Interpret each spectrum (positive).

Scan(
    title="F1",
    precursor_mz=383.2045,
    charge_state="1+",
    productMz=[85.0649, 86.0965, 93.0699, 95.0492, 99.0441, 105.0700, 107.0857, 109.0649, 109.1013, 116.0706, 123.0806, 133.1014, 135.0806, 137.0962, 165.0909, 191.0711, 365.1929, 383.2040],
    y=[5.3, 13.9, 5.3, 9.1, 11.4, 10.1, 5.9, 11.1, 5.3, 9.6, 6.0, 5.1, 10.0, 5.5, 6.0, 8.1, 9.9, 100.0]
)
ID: Small ions: 137.0962 C9H13O+, 135.0806 C9H11O+, 133.1014 C10H13+, 123.0806 C8H11O+, 116.0706 C5H10NO2+, 109.1013 C8H13+, 109.0649 C7H9O+, 107.0857 C8H11+, 105.0700 C8H9+, 99.0441 C5H7O2+, 95.0492 C6H7O+, 93.0699 C7H9+, 86.0965 C5H12N+, 85.0649 C5H9O+. RT = 2.9 min

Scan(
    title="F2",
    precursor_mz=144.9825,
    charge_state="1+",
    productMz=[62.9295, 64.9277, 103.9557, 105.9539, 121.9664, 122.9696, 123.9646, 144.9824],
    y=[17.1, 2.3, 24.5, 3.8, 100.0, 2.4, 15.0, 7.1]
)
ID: Likely inorganic or metal-containing ion. RT = 2.9 min

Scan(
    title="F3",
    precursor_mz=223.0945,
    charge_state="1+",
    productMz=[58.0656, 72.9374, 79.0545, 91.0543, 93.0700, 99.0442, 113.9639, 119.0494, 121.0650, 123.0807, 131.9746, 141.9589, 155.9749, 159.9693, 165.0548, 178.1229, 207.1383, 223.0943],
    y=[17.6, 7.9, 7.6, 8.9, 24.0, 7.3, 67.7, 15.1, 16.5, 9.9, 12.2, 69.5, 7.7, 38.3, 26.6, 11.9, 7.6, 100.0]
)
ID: Ion C10H16NaO4+, likely [M+Na]+ of C10H16O4; structure open. Much of the strong signal is not assigned to this ion. RT = 2.9 min

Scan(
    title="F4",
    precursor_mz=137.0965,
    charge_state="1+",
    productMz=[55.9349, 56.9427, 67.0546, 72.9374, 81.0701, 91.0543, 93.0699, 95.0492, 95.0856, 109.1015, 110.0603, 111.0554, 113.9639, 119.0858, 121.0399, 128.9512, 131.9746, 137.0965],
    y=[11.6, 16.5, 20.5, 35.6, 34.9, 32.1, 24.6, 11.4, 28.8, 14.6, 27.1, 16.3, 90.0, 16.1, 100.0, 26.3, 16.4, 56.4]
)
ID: Tentative composition C9H13O+. Much of the strong signal is not assigned to this ion. RT = 2.9 min

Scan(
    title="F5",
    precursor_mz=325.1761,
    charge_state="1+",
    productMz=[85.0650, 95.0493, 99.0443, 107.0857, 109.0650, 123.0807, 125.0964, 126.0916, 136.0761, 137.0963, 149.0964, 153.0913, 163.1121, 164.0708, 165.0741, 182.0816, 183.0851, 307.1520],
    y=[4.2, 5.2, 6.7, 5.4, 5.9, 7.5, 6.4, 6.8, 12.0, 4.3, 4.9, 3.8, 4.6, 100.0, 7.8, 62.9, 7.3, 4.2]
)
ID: Tentative composition C16H25N2O5+. The call may need more than this one scan. RT = 2.9 min.
Fragment ions: 182.0816: C9H12NO3+; 164.0708: C9H10NO2+; 163.1121: C11H15O+; 149.0964: C10H13O+; 137.0963: C9H13O+; 136.0761: C8H10NO+; 126.0916: C7H12NO+; 125.0964: C8H13O+; 123.0807: C8H11O+; 109.0650: C7H9O+; 107.0857: C8H11+; 99.0443: C5H7O2+; 95.0493: C6H7O+; 85.0650: C5H9O+

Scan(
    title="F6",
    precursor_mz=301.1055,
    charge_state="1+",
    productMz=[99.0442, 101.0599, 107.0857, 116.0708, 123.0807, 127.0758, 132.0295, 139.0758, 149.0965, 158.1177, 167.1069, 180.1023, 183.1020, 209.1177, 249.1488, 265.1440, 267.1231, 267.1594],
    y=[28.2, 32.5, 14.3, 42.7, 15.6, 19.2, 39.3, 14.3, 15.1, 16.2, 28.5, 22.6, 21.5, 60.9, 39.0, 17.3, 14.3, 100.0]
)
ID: Small ions: 158.1177 C8H16NO2+, 149.0965 C10H13O+, 139.0758 C8H11O2+, 127.0758 C7H11O2+, 123.0807 C8H11O+, 116.0708 C5H10NO2+, 107.0857 C8H11+, 101.0599 C5H9O2+, 99.0442 C5H7O2+. RT = 3.0 min

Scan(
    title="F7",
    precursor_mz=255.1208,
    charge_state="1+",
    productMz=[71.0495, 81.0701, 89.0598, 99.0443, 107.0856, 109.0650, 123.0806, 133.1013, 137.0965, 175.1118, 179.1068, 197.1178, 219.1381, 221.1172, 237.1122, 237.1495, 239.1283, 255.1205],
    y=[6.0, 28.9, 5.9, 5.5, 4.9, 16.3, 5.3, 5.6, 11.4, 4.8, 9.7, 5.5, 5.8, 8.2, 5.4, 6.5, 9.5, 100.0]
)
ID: Ion C11H20NaO5+, likely [M+Na]+ of C11H20O5; structure open. RT = 3.0 min.
Fragment ions: 255.1205: precursor; 197.1178: C11H17O3+; 179.1068: C11H15O2+; 137.0965: C9H13O+; 133.1013: C10H13+; 123.0806: C8H11O+; 109.0650: C7H9O+; 107.0856: C8H11+; 99.0443: C5H7O2+; 89.0598: C4H9O2+; 81.0701: C6H9+; 71.0495: C4H7O+

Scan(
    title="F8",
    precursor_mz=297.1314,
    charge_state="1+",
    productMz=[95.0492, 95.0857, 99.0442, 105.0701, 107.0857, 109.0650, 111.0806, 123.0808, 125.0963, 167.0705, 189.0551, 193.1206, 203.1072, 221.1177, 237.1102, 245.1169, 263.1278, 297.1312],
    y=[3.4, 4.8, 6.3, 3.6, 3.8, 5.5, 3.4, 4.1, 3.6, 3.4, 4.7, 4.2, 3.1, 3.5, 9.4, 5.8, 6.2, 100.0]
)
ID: Ion C13H22NaO6+, likely [M+Na]+ of C13H22O6; structure open. This scan alone may not settle the call. RT = 3.0 min.
Fragment ions: 297.1312: precursor; 237.1102: C11H18NaO4+; 221.1177: C13H17O3+; 203.1072: C13H15O2+; 193.1206: C10H18NaO2+; 167.0705: C9H11O3+; 125.0963: C8H13O+; 123.0808: C8H11O+; 111.0806: C7H11O+; 109.0650: C7H9O+; 107.0857: C8H11+; 105.0701: C8H9+; 99.0442: C5H7O2+; 95.0857: C7H11+; 95.0492: C6H7O+

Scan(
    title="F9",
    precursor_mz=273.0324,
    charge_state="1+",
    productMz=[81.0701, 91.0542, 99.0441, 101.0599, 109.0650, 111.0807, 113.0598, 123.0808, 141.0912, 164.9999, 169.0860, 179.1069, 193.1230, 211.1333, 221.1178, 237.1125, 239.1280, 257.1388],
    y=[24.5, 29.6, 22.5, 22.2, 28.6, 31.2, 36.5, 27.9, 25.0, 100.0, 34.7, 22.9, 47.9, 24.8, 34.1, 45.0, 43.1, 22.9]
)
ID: Tentative composition C10H15ClNaO3S+. RT = 3.0 min.
Chance of each structure for C10H15ClO3S [M+Na]+: CC1(C)C2CCC1(CS(=O)(=O)Cl)C(=O)C2 0.44; other 0.56
Fragment ions: 169.0860: C9H13O3+; 141.0912: C8H13O2+; 123.0808: C8H11O+; 113.0598: C6H9O2+; 111.0807: C7H11O+; 109.0650: C7H9O+; 101.0599: C5H9O2+; 99.0441: C5H7O2+; 91.0542: C7H7+; 81.0701: C6H9+

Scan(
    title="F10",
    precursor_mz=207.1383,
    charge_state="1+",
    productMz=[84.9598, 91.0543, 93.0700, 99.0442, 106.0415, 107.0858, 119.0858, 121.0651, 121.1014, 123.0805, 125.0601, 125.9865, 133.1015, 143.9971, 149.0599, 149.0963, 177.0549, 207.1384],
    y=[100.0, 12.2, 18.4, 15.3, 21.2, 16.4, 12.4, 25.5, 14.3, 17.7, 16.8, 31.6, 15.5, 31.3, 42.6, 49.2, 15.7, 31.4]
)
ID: Ion C13H19O2+, likely [M+H]+ of C13H18O2; structure open. RT = 3.0 min.
Fragment ions: 207.1384: precursor; 149.0963: C10H13O+; 149.0599: C9H9O2+; 133.1015: C10H13+; 125.0601: C7H9O2+; 123.0805: C8H11O+; 121.1014: C9H13+; 121.0651: C8H9O+; 119.0858: C9H11+; 107.0858: C8H11+; 106.0415: C7H6O+•; 99.0442: C5H7O2+; 93.0700: C7H9+; 91.0543: C7H7+

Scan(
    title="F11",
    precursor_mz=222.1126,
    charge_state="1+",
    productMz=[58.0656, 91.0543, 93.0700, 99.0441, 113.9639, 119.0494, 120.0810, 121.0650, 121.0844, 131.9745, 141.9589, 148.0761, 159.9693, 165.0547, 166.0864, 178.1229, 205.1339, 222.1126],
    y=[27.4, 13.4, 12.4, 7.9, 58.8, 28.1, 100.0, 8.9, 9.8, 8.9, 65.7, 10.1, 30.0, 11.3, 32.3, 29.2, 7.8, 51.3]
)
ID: Tentatively 3-phenyl-2-(propanoylamino)propanoic acid, CCC(=O)NC(Cc1ccccc1)C(=O)O (C12H15NO3, [M+H]+). Likely class: Carboxylic acids and derivatives. RT = 3.0 min.
Chance of each structure for C12H15NO3 [M+H]+: 3-phenyl-2-(propanoylamino)propanoic acid, CCC(=O)NC(Cc1ccccc1)C(=O)O 0.64; other 0.36
Fragment ions: 222.1126: precursor; 178.1229: C11H16NO+; 166.0864: C9H12NO2+; 165.0547: C9H9O3+; 148.0761: C9H10NO+; 121.0650: C8H9O+; 120.0810: C8H10N+; 119.0494: C8H7O+; 99.0441: C5H7O2+; 93.0700: C7H9+; 91.0543: C7H7+; 58.0656: C3H8N+

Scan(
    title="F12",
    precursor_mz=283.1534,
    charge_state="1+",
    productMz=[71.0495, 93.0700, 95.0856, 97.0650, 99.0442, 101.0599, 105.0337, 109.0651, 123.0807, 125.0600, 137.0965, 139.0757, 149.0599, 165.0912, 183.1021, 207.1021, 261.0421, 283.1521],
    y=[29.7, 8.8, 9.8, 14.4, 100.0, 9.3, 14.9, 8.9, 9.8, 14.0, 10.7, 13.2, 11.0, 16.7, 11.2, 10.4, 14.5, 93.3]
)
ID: Losses from the precursor: C6H10O4 to 137.0965. Tentative formulas, best first: C15H23O5+ (score 0.85, explains 92%). Assuming C15H23O5+: fragments: 207.1021 C12H15O3+, 183.1021 C10H15O3+, 165.0912 C10H13O2+, 149.0599 C9H9O2+, 139.0757 C8H11O2+, 137.0965 C9H13O+, 125.0600 C7H9O2+, 123.0807 C8H11O+, 109.0651 C7H9O+, 105.0337 C7H5O+, 101.0599 C5H9O2+, 99.0442 C5H7O2+, 97.0650 C6H9O+, 95.0856 C7H11+, 93.0700 C7H9+, 71.0495 C4H7O+. RT = 3.0 min

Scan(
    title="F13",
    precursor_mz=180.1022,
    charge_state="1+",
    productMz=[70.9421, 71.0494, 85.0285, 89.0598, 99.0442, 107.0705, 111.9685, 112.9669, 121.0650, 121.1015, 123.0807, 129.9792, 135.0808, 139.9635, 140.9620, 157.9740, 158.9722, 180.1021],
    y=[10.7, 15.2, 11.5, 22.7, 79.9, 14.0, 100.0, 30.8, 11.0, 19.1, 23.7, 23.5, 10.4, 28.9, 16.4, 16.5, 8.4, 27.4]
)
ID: Tentative composition C10H14NO2+. Much of the strong signal is not assigned to this ion. RT = 3.0 min

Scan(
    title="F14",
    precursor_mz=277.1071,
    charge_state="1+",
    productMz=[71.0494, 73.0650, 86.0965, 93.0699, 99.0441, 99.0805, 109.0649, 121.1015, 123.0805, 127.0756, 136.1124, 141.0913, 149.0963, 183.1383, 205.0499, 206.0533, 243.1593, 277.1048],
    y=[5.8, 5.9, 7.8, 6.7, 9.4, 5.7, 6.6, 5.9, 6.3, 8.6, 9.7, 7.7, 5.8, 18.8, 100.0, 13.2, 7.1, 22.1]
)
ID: Composition C15H17O5+; not identified further. This scan alone may not settle the call. RT = 3.0 min.
Fragment ions: 277.1048: precursor; 205.0499: C11H9O4+; 149.0963: C10H13O+; 141.0913: C8H13O2+; 127.0756: C7H11O2+; 123.0805: C8H11O+; 121.1015: C9H13+; 109.0649: C7H9O+; 99.0805: C6H11O+; 99.0441: C5H7O2+; 93.0699: C7H9+; 73.0650: C4H9O+; 71.0494: C4H7O+

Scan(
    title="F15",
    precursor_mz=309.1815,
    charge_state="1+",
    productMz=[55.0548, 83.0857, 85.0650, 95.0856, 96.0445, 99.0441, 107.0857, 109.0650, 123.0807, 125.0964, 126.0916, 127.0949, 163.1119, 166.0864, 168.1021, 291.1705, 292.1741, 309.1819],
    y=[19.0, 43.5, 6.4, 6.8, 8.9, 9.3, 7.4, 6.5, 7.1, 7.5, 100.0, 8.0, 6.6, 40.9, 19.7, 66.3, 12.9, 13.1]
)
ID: Ion C16H25N2O4+, likely [M+H]+ of C16H24N2O4; structure open. This scan alone may not settle the call. RT = 3.0 min.
Fragment ions: 309.1819: precursor; 291.1705: C16H23N2O3+; 168.1021: C9H14NO2+; 166.0864: C9H12NO2+; 163.1119: C11H15O+; 126.0916: C7H12NO+; 125.0964: C8H13O+; 123.0807: C8H11O+; 109.0650: C7H9O+; 107.0857: C8H11+; 99.0441: C5H7O2+; 96.0445: C5H6NO+; 95.0856: C7H11+; 85.0650: C5H9O+; 83.0857: C6H11+; 55.0548: C4H7+

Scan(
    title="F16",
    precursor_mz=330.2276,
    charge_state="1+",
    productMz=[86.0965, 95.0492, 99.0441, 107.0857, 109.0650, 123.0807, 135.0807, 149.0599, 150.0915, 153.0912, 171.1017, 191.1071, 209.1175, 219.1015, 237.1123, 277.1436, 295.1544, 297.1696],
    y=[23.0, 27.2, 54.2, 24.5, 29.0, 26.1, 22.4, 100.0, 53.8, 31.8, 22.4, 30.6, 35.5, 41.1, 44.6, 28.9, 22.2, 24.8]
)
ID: Tentative composition C17H32NO5+. RT = 3.1 min.
Fragment ions: 171.1017: C9H15O3+; 153.0912: C9H13O2+; 150.0915: C9H12NO+; 149.0599: C9H9O2+; 135.0807: C9H11O+; 123.0807: C8H11O+; 109.0650: C7H9O+; 107.0857: C8H11+; 99.0441: C5H7O2+; 95.0492: C6H7O+; 86.0965: C5H12N+

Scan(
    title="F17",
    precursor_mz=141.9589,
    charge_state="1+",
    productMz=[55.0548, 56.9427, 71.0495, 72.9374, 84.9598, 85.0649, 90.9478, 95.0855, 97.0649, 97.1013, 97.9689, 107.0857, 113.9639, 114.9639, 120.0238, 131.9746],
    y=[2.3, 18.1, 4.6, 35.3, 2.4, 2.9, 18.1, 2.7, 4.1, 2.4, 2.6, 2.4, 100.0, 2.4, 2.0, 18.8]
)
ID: Likely inorganic or metal-containing ion. RT = 3.1 min

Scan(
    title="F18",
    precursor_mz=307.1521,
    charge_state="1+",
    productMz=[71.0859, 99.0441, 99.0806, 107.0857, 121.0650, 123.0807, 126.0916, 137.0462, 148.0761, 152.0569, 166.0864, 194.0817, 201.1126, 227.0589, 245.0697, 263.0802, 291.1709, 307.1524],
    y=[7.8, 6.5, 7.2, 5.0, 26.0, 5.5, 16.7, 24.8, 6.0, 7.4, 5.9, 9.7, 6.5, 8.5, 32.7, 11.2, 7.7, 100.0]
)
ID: Small ions: 137.0462 C5H5N4O+, 126.0916 C7H12NO+, 123.0807 C8H11O+, 121.0650 C8H9O+, 107.0857 C8H11+, 99.0806 C6H11O+, 99.0441 C5H7O2+, 71.0859 C5H11+. RT = 3.1 min

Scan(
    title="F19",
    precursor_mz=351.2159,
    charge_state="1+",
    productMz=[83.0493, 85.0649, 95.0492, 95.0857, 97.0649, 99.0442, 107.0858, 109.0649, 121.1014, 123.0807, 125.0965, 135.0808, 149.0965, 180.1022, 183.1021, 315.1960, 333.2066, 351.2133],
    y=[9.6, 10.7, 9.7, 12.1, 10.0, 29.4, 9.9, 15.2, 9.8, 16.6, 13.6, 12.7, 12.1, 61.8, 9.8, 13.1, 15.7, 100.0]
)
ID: Losses from the precursor: H2O to 333.2066, 2 H2O to 315.1960. Small ions: 149.0965 C10H13O+, 135.0808 C9H11O+, 125.0965 C8H13O+, 123.0807 C8H11O+, 121.1014 C9H13+, 109.0649 C7H9O+, 107.0858 C8H11+, 99.0442 C5H7O2+, 97.0649 C6H9O+, 95.0857 C7H11+, 95.0492 C6H7O+, 85.0649 C5H9O+, 83.0493 C5H7O+. RT = 3.1 min

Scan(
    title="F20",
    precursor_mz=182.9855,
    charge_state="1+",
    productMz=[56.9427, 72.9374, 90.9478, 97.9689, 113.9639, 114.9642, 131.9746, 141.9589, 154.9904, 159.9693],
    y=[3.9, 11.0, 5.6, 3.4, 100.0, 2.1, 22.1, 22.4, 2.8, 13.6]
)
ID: Likely inorganic or metal-containing ion. RT = 3.1 min

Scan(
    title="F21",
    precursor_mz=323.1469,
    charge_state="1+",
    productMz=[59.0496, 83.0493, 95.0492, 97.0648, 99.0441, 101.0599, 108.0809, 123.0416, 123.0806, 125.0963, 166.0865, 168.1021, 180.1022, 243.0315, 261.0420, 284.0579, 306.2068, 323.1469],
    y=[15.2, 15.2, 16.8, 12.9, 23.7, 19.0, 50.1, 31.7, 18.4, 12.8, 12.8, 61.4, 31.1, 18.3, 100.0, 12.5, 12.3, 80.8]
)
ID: Composition C15H24NaO6+; not identified further. This ion alone may not settle the call. RT = 3.1 min

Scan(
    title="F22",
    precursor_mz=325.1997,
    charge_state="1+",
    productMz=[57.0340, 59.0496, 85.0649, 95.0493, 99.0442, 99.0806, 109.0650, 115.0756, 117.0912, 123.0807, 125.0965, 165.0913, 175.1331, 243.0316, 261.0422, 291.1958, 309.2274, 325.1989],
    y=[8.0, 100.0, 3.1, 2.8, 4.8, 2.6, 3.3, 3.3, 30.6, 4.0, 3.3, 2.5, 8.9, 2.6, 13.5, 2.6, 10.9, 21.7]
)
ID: Tentative composition C18H29O5+. This scan alone may not settle the call. RT = 3.1 min.
Fragment ions: 325.1989: precursor; 175.1331: C9H19O3+; 123.0807: C8H11O+; 117.0912: C6H13O2+; 99.0442: C5H7O2+; 59.0496: C3H7O+; 57.0340: C3H5O+

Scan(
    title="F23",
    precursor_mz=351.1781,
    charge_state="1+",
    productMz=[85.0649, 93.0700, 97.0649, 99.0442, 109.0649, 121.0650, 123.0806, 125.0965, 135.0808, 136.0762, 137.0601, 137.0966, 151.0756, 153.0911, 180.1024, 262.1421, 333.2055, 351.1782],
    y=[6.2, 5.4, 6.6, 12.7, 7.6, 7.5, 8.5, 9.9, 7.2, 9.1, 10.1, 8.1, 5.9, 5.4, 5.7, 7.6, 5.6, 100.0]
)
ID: Ion C17H28NaO6+, likely [M+Na]+ of C17H28O6; structure open. This scan alone may not settle the call. RT = 3.1 min.
Fragment ions: 351.1782: precursor; 153.0911: C9H13O2+; 151.0756: C9H11O2+; 137.0966: C9H13O+; 137.0601: C8H9O2+; 135.0808: C9H11O+; 125.0965: C8H13O+; 123.0806: C8H11O+; 121.0650: C8H9O+; 109.0649: C7H9O+; 99.0442: C5H7O2+; 97.0649: C6H9O+; 93.0700: C7H9+; 85.0649: C5H9O+

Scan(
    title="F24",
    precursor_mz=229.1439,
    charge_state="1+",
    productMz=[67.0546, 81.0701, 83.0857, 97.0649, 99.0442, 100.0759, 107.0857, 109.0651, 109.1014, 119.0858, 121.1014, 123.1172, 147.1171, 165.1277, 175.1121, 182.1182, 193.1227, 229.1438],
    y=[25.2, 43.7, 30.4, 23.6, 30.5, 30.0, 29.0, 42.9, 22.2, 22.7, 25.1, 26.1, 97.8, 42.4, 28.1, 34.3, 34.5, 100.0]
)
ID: A weak lead: FA 12:2;O2, C12H20O4, [M+H]+. RT = 3.1 min.
Fragment ions: 229.1438: precursor; 193.1227: C12H17O2+; 175.1121: C12H15O+; 165.1277: C11H17O+; 147.1171: C11H15+; 123.1172: C9H15+; 121.1014: C9H13+; 119.0858: C9H11+; 109.1014: C8H13+; 109.0651: C7H9O+; 107.0857: C8H11+; 99.0442: C5H7O2+; 97.0649: C6H9O+; 83.0857: C6H11+; 81.0701: C6H9+; 67.0546: C5H7+

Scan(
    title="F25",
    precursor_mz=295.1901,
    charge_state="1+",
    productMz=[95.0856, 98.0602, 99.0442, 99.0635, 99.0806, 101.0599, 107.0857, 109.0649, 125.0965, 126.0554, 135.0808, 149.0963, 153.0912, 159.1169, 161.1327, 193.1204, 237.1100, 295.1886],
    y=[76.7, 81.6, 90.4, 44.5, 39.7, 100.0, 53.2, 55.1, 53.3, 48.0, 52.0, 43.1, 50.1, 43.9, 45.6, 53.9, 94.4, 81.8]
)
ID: Small ions: 161.1327 C12H17+, 159.1169 C12H15+, 149.0963 C10H13O+, 135.0808 C9H11O+, 125.0965 C8H13O+, 109.0649 C7H9O+, 107.0857 C8H11+, 101.0599 C5H9O2+, 99.0806 C6H11O+, 99.0442 C5H7O2+, 95.0856 C7H11+. RT = 3.1 min

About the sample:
Source: Homo sapiens
MS platform: Q Exactive
Study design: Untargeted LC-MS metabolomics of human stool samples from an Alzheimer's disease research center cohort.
Material: stool
Study: U19 Stanford ADRC Samples
